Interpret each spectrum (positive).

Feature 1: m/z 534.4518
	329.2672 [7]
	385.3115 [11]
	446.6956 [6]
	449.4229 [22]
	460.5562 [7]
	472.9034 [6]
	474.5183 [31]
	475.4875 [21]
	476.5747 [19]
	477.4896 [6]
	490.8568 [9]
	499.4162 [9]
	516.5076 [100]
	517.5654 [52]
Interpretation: Tentative composition C33H60NO4+. A better scan would help confirm this. RT = 84.5 min

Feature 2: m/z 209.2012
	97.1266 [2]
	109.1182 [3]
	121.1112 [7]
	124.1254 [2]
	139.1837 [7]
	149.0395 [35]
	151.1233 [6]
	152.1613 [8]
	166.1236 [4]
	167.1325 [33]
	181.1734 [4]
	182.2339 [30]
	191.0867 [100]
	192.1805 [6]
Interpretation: The ion is C13H25N2+. A better scan would help confirm this. Some main peaks are unassigned, so the spectrum may be mixed. RT = 84.5 min

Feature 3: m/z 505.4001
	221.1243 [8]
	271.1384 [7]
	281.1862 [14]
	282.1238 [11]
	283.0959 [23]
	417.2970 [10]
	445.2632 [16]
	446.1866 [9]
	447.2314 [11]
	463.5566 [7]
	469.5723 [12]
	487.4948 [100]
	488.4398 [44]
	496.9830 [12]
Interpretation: Tentative composition C30H53N2O4+. A better scan would help confirm this. RT = 84.6 min

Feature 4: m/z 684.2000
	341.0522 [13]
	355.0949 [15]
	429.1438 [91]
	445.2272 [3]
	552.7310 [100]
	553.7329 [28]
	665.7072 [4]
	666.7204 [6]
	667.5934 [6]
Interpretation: Reads as siloxane background ion. A better scan would help confirm this. (p = 0.93). RT = 84.7 min

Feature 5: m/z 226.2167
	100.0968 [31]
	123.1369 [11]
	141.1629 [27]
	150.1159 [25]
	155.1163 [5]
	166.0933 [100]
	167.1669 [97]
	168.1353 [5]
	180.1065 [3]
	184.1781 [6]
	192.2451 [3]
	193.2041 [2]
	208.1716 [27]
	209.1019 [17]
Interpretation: Tentative composition C14H28NO+. A better scan would help confirm this. Some main peaks are unassigned, so the spectrum may be mixed. RT = 84.8 min

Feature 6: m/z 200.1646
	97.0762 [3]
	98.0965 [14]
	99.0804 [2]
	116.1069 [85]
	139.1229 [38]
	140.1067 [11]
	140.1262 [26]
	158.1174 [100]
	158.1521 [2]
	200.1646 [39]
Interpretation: Fragment formulas: 158.1174 C8H16NO2+, 116.1069 C6H14NO+. Ion C11H22NO2+, likely [M+H]+ of C11H21NO2; structure open. (p = 0.74). RT = 84.8 min

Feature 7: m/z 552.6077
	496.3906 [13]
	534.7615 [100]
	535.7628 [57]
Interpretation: Tentative composition C37H78NO+. RT = 84.8 min

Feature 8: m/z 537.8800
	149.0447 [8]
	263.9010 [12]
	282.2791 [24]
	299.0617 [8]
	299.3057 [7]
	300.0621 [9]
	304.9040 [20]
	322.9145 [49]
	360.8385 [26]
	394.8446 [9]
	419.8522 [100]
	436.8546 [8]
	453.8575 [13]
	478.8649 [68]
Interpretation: Reads as inorganic or metal-containing ion. (p = 0.80). RT = 84.8 min

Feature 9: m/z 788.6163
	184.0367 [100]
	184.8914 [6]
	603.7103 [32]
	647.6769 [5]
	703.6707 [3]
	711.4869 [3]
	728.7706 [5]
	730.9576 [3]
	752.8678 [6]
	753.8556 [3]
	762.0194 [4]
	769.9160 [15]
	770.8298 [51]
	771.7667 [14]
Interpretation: Tentatively the lipid PC 36:1 (C44H86NO8P, [M+H]+). RT = 84.9 min

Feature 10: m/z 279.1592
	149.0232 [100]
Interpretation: Tentatively Dibutyl phthalate, CCCCOC(=O)c1ccccc1C(=O)OCCCC or a related isomer (C16H22O4, [M+H]+). Class: Benzene and substituted derivatives. (p = 0.52). RT = 84.9 min.
Chance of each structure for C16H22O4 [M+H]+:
- Dibutyl phthalate, CCCCOC(=O)c1ccccc1C(=O)OCCCC, p=52%
- Diisobutyl phthalate, CC(C)COC(=O)c1ccccc1C(=O)OCC(C)C, p=7%
- MEHP, CCCCC(CC)COC(=O)c1ccccc1C(=O)O, p=5%
- not listed, p=36%

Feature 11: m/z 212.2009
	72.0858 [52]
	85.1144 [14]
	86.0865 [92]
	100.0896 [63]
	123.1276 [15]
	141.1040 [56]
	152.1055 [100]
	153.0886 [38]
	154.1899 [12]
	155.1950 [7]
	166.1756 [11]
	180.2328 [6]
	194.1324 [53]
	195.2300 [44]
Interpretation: Tentative composition C13H26NO+. Some main peaks are unassigned, so the spectrum may be mixed. RT = 84.9 min

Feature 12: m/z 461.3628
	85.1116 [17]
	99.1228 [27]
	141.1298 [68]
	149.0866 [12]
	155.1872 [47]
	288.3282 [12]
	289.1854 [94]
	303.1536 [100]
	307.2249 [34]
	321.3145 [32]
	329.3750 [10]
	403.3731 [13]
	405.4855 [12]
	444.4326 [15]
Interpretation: Tentative composition C29H49O4+. A better scan would help confirm this. Some main peaks are unassigned, so the spectrum may be mixed. RT = 85.0 min

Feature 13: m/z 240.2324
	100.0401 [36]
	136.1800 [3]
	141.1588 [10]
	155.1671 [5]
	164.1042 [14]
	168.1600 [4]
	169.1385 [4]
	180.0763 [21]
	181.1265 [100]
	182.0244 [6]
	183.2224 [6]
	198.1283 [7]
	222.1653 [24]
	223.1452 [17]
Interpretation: Tentative composition C15H30NO+. A better scan would help confirm this. Some main peaks are unassigned, so the spectrum may be mixed. RT = 85.0 min

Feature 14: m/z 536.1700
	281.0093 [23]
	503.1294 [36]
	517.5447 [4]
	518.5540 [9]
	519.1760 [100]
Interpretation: Reads as siloxane background ion. A better scan would help confirm this. (p = 0.93). RT = 85.0 min

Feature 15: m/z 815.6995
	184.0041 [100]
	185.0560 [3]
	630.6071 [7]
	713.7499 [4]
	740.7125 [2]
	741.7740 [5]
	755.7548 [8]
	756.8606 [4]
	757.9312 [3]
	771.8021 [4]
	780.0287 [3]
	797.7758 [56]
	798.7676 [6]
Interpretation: Tentative composition C47H96N2O6P+. RT = 85.1 min

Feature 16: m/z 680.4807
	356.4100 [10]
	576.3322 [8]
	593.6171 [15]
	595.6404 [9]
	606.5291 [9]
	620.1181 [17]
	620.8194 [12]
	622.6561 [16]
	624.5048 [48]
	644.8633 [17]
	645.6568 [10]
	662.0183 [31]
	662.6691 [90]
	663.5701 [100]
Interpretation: Tentative composition C42H67NO4P+. This ion alone may not settle the call. RT = 85.1 min

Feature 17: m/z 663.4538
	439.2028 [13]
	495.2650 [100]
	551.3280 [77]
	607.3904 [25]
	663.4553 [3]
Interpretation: Peaks explained: 607.3904 C38H56O4P+, 551.3280 C34H48O4P+, 495.2650 C30H40O4P+, 439.2028 C26H32O4P+. Likely Tris(2,4-di-tert-butylphenyl)phosphate, CC(C)(C)c1ccc(OP(=O)(Oc2ccc(C(C)(C)C)cc2C(C)(C)C)Oc2ccc(C(C)(C)C)cc2C(C)(C)C)c(C(C)(C)C)c1 or a close isomer (C42H63O4P, [M+H]+). Class: Organic phosphoric acids and derivatives. (p = 0.75). RT = 85.2 min.
Chance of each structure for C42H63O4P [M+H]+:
- Tris(2,4-di-tert-butylphenyl)phosphate, CC(C)(C)c1ccc(OP(=O)(Oc2ccc(C(C)(C)C)cc2C(C)(C)C)Oc2ccc(C(C)(C)C)cc2C(C)(C)C)c(C(C)(C)C)c1, p=49%
- tris(3,5-ditert-butylphenyl) phosphate, CC(C)(C)c1cc(OP(=O)(Oc2cc(C(C)(C)C)cc(C(C)(C)C)c2)Oc2cc(C(C)(C)C)cc(C(C)(C)C)c2)cc(C(C)(C)C)c1, p=4%
- not listed, p=47%

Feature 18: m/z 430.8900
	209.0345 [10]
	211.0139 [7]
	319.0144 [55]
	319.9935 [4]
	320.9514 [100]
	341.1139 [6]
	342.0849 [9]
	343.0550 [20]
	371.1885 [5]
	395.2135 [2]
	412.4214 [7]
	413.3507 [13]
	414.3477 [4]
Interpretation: Reads as inorganic or metal-containing ion. A better scan would help confirm this. (p = 0.76). RT = 85.3 min

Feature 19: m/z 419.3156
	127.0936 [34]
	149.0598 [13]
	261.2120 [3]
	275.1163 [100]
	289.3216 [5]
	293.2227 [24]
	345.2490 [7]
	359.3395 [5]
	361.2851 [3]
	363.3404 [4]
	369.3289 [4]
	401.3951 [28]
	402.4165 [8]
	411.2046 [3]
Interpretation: Tentative composition C26H43O4+. A better scan would help confirm this. Some main peaks are unassigned, so the spectrum may be mixed. RT = 85.4 min

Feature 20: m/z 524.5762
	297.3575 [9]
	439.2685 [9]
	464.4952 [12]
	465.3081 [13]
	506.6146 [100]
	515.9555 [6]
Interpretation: Tentative composition C35H74NO+. A better scan would help confirm this. RT = 85.5 min

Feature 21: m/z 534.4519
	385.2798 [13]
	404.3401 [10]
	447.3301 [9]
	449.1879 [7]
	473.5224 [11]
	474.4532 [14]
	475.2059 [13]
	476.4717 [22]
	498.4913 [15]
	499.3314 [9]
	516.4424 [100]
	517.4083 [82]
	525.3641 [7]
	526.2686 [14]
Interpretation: Tentative composition C33H60NO4+. RT = 85.6 min

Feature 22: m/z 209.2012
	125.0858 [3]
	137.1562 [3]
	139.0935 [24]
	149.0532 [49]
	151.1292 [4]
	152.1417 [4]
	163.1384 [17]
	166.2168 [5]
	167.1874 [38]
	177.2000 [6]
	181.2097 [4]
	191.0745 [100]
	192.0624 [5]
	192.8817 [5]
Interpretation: The ion is C13H25N2+. A better scan would help confirm this. Some main peaks are unassigned, so the spectrum may be mixed. RT = 85.6 min

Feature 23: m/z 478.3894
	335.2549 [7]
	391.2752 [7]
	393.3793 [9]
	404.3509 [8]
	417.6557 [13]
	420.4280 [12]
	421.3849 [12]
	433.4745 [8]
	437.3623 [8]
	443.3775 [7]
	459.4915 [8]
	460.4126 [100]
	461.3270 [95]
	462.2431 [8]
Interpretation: Tentative composition C29H52NO4+. A better scan would help confirm this. Some main peaks are unassigned, so the spectrum may be mixed. RT = 85.8 min

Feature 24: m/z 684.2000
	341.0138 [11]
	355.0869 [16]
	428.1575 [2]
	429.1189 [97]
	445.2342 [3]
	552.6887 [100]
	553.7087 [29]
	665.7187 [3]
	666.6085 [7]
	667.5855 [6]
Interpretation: Reads as siloxane background ion. A better scan would help confirm this. (p = 0.93). RT = 85.8 min

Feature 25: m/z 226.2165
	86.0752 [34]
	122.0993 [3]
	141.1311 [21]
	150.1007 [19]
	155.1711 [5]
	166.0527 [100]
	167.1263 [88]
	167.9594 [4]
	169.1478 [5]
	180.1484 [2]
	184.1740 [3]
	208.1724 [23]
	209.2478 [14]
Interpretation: Tentative composition C14H28NO+. A better scan would help confirm this. Some main peaks are unassigned, so the spectrum may be mixed. RT = 85.9 min

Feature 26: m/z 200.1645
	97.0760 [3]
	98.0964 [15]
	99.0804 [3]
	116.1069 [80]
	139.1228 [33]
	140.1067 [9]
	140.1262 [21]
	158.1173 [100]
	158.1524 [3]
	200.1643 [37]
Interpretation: Main product ions: 158.1173 C8H16NO2+, 140.1067 C8H14NO+, 116.1069 C6H14NO+, 98.0964 C6H12N+. Ion C11H22NO2+, likely [M+H]+ of C11H21NO2; structure open. (p = 0.74). RT = 85.9 min

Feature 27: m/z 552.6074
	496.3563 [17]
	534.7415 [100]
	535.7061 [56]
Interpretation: Tentative composition C37H78NO+. RT = 85.9 min

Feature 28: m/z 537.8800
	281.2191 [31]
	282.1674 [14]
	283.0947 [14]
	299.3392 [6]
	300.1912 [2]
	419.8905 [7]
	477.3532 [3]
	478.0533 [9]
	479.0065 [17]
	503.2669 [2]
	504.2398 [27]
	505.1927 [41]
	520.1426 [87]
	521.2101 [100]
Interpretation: Reads as inorganic or metal-containing ion. A better scan would help confirm this. (p = 0.78). RT = 85.9 min

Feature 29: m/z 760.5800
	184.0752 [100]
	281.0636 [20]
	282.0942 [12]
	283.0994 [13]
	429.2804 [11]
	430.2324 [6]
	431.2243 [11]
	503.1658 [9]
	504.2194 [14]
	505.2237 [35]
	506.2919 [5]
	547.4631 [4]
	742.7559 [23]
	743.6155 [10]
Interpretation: Tentative composition C42H83NO8P+. A better scan would help confirm this. RT = 86.0 min

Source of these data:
Organism or sample type: Homo sapiens
Mass spectrometer: LTQ Orbitrap Velos
Method: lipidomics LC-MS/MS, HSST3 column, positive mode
Treatment: mock infection (control)
Time: 36 h
Material: primary lung fibroblasts
Title: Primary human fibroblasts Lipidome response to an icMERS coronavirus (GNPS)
